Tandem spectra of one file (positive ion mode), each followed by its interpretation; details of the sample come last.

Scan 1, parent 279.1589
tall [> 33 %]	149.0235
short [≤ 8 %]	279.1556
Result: C16H23O4+; most likely C16H22O4 as [M+H]+. No structure assigned. (p = 0.79). It comes off at 25.0 min.
Chance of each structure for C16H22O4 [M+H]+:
- Dibutyl phthalate, CCCCOC(=O)c1ccccc1C(=O)OCCCC (0.26)
- Diisobutyl phthalate, CC(C)COC(=O)c1ccccc1C(=O)OCC(C)C (0.05)
- Octyl hydrogen phthalate, CCCCCCCCOC(=O)c1ccccc1C(=O)O (0.05)
- none of these (0.64)
Assigned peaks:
- 149.0235: C8H5O3+

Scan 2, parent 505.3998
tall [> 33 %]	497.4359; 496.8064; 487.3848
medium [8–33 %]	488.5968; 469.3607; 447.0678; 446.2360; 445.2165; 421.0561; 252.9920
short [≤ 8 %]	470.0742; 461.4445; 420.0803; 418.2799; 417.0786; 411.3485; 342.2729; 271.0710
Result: Best ion formula, uncertain: C30H53N2O4+. A better scan would help confirm this. Some main peaks are unassigned, so the spectrum may be mixed. It comes off at 25.0 min.

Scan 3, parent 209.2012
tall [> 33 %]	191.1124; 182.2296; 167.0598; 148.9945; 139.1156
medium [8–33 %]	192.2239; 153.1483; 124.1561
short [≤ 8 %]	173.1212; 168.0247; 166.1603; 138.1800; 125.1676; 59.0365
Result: Composition C13H25N2+; not identified further. A better scan would help confirm this. Some main peaks are unassigned, so the spectrum may be mixed. It comes off at 25.1 min.

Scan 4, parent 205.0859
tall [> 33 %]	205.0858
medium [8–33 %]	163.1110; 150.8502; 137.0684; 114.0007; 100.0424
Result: Composition C12H13O3+; not identified further. A better scan would help confirm this. It comes off at 25.1 min.

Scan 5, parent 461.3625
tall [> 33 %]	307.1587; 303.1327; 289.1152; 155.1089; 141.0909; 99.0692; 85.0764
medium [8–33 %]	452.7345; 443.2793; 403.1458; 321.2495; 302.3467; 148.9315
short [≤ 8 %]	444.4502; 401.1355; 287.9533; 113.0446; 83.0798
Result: Best ion formula, uncertain: C29H49O4+. A better scan would help confirm this. Some main peaks are unassigned, so the spectrum may be mixed. It comes off at 25.1 min.

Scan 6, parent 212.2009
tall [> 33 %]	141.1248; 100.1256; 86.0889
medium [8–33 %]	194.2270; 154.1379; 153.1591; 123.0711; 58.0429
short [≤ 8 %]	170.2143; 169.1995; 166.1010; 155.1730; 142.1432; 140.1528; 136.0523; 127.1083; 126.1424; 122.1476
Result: Best ion formula, uncertain: C13H26NO+. A better scan would help confirm this. Some main peaks are unassigned, so the spectrum may be mixed. It comes off at 25.1 min.

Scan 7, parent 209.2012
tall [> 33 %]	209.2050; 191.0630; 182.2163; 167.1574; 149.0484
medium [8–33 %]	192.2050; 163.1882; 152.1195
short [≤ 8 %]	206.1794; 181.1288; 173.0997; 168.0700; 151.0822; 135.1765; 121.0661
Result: Composition C13H25N2+; not identified further. A better scan would help confirm this. Some main peaks are unassigned, so the spectrum may be mixed. It comes off at 25.3 min.

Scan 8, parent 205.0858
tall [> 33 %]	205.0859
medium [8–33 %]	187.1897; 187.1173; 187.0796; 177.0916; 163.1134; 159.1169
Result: Best ion formula, uncertain: C12H13O3+. A better scan would help confirm this. It comes off at 25.3 min.

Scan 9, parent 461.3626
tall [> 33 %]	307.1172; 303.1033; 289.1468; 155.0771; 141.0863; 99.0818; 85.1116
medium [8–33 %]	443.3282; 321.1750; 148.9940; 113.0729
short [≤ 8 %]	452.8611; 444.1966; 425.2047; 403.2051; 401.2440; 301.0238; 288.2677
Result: Composition C29H49O4+; not identified further. A better scan would help confirm this. Some main peaks are unassigned, so the spectrum may be mixed. It comes off at 25.3 min.

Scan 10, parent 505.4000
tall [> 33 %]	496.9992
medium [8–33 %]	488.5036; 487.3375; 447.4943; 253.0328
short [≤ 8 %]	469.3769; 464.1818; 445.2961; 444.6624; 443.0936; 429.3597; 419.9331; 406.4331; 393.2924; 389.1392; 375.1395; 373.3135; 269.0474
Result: Best ion formula, uncertain: C30H53N2O4+. A better scan would help confirm this. Some main peaks are unassigned, so the spectrum may be mixed. It comes off at 25.4 min.

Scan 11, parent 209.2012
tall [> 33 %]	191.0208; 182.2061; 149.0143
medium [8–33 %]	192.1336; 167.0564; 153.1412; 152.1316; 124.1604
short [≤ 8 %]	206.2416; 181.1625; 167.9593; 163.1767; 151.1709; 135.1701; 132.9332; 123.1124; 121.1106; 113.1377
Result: Composition C13H25N2+; not identified further. A better scan would help confirm this. Some main peaks are unassigned, so the spectrum may be mixed. It comes off at 25.5 min.

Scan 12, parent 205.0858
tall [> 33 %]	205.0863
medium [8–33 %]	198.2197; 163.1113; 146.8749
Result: Best ion formula, uncertain: C12H13O3+. A better scan would help confirm this. It comes off at 25.5 min.

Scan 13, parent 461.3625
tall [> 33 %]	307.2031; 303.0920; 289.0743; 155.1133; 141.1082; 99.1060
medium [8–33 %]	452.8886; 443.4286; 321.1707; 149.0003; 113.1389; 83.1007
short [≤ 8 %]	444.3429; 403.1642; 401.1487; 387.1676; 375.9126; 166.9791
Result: Composition C29H49O4+; not identified further. A better scan would help confirm this. Some main peaks are unassigned, so the spectrum may be mixed. It comes off at 25.5 min.

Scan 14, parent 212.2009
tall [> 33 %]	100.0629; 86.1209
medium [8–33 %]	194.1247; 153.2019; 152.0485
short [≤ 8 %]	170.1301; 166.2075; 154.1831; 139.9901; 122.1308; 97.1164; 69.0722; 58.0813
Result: Best ion formula, uncertain: C13H26NO+. A better scan would help confirm this. Some main peaks are unassigned, so the spectrum may be mixed. It comes off at 25.5 min.

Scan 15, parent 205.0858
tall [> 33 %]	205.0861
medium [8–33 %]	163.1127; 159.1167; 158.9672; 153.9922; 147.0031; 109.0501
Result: Best ion formula, uncertain: C12H13O3+. A better scan would help confirm this. It comes off at 25.7 min.

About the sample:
MS platform: LTQ Velos ETD
Run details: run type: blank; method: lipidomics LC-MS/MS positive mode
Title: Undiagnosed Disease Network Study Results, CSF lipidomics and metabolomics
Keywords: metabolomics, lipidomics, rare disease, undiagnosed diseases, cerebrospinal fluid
